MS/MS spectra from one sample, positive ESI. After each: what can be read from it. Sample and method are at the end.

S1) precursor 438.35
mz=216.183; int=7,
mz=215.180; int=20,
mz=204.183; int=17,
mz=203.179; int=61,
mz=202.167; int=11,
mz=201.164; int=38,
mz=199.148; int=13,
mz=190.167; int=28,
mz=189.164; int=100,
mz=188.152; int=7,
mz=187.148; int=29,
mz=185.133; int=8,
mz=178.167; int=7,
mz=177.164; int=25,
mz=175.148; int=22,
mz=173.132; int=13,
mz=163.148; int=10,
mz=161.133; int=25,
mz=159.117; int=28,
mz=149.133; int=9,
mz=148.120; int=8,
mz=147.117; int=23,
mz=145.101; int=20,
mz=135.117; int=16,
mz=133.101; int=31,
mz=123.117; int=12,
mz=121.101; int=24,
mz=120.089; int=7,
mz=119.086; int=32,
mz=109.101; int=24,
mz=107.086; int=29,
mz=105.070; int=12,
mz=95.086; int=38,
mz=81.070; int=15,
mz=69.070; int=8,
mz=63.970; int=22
Low-mass fragments fit 133.101 C10H13+, 119.086 C9H11+, 95.086 C7H11+. Eluted at 264 s.

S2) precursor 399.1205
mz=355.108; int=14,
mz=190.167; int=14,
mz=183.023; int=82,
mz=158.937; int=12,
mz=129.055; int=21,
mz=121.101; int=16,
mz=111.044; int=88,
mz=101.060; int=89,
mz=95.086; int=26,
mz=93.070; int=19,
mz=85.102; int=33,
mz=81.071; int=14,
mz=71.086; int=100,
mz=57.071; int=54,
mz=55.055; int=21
Low-mass fragments fit 111.044 C6H7O2+, 101.060 C5H9O2+, 71.086 C5H11+. Eluted at 266 s.

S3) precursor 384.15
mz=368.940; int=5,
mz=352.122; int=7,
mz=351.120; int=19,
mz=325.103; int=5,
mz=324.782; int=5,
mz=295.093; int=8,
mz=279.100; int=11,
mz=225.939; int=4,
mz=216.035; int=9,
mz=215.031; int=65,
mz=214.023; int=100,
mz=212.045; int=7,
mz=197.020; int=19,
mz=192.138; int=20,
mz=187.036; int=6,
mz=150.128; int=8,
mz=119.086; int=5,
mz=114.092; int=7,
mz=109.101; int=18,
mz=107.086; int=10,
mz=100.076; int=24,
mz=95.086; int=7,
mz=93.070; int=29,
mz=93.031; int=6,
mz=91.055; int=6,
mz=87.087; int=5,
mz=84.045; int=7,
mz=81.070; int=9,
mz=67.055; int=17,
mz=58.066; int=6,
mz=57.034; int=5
C20H24NaO6+; most likely C20H24O6 as [M+Na]+. No structure assigned. Likely class: Coumarins and derivatives. What was isolated is the M+1 isotope of that ion. Eluted at 266 s.

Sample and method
Source: Euphorbiaceae
Acquired on: Q-Exactive Plus
Preparation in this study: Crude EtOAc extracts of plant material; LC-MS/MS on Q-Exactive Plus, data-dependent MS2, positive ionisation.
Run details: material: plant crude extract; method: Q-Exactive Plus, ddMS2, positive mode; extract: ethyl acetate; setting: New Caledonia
Data set: New Caledonian Euphorbiaceae part2
MassIVE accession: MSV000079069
